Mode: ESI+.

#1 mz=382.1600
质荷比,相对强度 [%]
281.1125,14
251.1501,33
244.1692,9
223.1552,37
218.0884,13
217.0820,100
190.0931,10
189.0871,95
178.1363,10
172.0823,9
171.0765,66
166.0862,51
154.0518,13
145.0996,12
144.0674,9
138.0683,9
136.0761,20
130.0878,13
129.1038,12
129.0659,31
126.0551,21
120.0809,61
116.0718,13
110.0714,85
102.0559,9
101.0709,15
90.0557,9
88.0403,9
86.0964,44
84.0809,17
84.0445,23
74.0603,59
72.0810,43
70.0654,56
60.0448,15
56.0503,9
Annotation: [M+H]+ of C17H23N3O7; a weak lead is Asp-Thr-Phe, CC(O)C(NC(=O)C(N)CC(=O)O)C(=O)NC(Cc1ccccc1)C(=O)O or something close to it. Class: Polypeptides. Retention 1.6 min.
Structure candidates for C17H23N3O7 [M+H]+, most likely first: Thr-Asp-Phe, CC(O)C(N)C(=O)NC(CC(=O)O)C(=O)NC(Cc1ccccc1)C(=O)O 13%; Asp-Thr-Phe, CC(O)C(NC(=O)C(N)CC(=O)O)C(=O)NC(Cc1ccccc1)C(=O)O 5%; none of these 82%
Peaks: 56.0503 C3H6N+; 60.0448 C2H6NO+; 70.0654 C4H8N+; 72.0810 C4H10N+; 74.0603 C3H8NO+; 84.0445 C4H6NO+; 84.0809 C5H10N+; 86.0964 C5H12N+; 88.0403 C3H6NO2+; 90.0557 C3H8NO2+; 101.0709 C4H9N2O+; 102.0559 C4H8NO2+; 110.0714 C5H8N3+; 116.0718 C5H10NO2+; 120.0809 C8H10N+; 126.0551 C6H8NO2+; 129.0659 C5H9N2O2+; 136.0761 C8H10NO+; 154.0518 C10H6N2+•; 166.0862 C9H12NO2+; 171.0765 C7H11N2O3+; 189.0871 C7H13N2O4+; 217.0820 C8H13N2O5+; 244.1692 C16H22NO+; 281.1125 C13H17N2O5+

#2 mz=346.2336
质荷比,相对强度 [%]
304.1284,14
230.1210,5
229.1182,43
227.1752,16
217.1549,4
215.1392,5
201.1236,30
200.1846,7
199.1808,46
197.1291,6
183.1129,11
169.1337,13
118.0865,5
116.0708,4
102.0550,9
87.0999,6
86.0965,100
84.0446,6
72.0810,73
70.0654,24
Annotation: [M+H]+ of C16H31N3O5; a weak lead is Leu-Thr-Ile, CCC(C)C(NC(=O)C(NC(=O)C(N)CC(C)C)C(C)O)C(=O)O or something close to it. Class: Polypeptides. Retention 1.5 min.
Peaks: 70.0654 C4H8N+; 72.0810 C4H10N+; 84.0446 C4H6NO+; 86.0965 C5H12N+; 102.0550 C4H8NO2+; 116.0708 C5H10NO2+; 118.0865 C5H12NO2+; 169.1337 C9H17N2O+; 183.1129 C9H15N2O2+; 197.1291 C10H17N2O2+; 199.1808 C11H23N2O+; 201.1236 C9H17N2O3+; 215.1392 C10H19N2O3+; 217.1549 C10H21N2O3+; 227.1752 C12H23N2O2+; 229.1182 C10H17N2O4+

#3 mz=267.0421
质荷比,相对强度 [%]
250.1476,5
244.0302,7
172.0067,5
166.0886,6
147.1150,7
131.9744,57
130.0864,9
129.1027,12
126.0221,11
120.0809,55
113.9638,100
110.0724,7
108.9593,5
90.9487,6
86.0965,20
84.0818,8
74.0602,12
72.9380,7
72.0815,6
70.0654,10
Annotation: Reads as iron adduct ion (FeC10H15N2O3+). Retention 1.3 min.

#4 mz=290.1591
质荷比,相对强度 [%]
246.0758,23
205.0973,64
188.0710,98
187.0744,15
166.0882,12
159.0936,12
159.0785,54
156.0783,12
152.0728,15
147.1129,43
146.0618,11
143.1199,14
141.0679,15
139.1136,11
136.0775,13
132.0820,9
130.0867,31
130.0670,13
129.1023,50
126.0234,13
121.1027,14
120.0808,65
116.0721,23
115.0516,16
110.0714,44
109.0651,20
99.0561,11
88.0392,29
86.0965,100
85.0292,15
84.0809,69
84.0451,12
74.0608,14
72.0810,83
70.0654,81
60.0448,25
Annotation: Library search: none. No confident formula. Fragments with one fitting formula: 132.0820 C9H10N+, 120.0808 C8H10N+, 99.0561 C4H7N2O+, 88.0392 C3H6NO2+, 86.0965 C5H12N+, 85.0292 C4H5O2+, 84.0809 C5H10N+, 84.0451 C4H6NO+, 74.0608 C3H8NO+, 72.0810 C4H10N+, 70.0654 C4H8N+, 60.0448 C2H6NO+. Often a marker: 120.0808 (phenylalanine immonium), 86.0965 (leucine or isoleucine immonium), 84.0809 (lysine or pipecolate immonium); isomers are possible. Retention 1.6 min.

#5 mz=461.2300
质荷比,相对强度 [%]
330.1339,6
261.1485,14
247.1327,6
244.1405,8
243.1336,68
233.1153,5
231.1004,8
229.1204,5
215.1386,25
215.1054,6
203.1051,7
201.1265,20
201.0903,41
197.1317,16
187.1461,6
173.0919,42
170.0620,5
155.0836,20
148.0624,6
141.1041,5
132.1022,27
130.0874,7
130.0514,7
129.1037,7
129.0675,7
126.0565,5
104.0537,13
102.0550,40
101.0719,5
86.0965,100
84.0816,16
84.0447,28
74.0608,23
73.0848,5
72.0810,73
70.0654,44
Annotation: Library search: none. No confident formula. Fragments with one fitting formula: 130.0874 C6H12NO2+, 102.0550 C4H8NO2+, 101.0719 C4H9N2O+, 86.0965 C5H12N+, 84.0816 C5H10N+, 84.0447 C4H6NO+, 74.0608 C3H8NO+, 72.0810 C4H10N+, 70.0654 C4H8N+. Often a marker: 86.0965 (leucine or isoleucine immonium), 84.0816 (lysine or pipecolate immonium), 84.0447 (glutamate or glutamine fragment); isomers are possible. Retention 1.5 min.

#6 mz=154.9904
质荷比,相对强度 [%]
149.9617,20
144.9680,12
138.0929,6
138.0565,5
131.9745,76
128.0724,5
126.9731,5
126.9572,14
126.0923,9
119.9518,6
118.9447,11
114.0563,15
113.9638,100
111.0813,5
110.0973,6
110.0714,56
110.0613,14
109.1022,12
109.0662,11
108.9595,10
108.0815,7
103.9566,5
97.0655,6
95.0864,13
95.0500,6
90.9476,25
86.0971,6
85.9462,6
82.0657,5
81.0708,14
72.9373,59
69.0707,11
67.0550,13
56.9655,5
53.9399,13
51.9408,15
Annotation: Reads as inorganic or metal-containing ion. Retention 1.4 min.

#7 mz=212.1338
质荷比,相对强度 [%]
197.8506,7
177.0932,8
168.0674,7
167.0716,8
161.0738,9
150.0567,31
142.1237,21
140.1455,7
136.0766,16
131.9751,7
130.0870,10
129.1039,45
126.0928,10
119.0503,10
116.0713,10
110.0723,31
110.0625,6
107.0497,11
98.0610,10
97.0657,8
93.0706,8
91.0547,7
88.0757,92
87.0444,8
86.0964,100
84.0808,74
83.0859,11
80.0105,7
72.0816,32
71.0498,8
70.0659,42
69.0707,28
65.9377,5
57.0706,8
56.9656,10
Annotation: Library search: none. No confident formula. Retention 1.3 min.

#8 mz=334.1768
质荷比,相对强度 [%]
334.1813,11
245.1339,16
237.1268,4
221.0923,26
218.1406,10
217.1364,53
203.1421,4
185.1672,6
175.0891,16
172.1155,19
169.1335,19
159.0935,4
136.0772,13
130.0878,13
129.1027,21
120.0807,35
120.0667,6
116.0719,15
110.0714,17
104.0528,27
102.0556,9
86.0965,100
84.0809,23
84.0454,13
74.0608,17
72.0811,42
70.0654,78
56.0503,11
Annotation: Ion C14H28N3O4S+, likely [M+H]+ of C14H27N3O4S; structure open. Retention 1.5 min.
Peaks: 56.0503 C3H6N+; 70.0654 C4H8N+; 72.0811 C4H10N+; 74.0608 C3H8NO+; 84.0454 C4H6NO+; 84.0809 C5H10N+; 86.0965 C5H12N+; 102.0556 C4H8NO2+; 104.0528 C4H10NS+; 110.0714 C5H8N3+; 116.0719 C5H10NO2+; 120.0667 C4H10NO3+; 120.0807 C8H10N+; 129.1027 C6H13N2O+; 169.1335 C9H17N2O+; 172.1155 C9H18NS+; 175.0891 C7H15N2OS+; 217.1364 C10H21N2OS+; 237.1268 C9H21N2O3S+; 334.1813 precursor

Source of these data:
Source: Mus musculus
Instrument: Q Exactive
Sample metadata: material: feces; method: RPLC positive mode Q Exactive; time: age 10.5 weeks; genotype: Ldlr knockout; medium: high-fat diet; treatment: air (control); health: healthy
Project: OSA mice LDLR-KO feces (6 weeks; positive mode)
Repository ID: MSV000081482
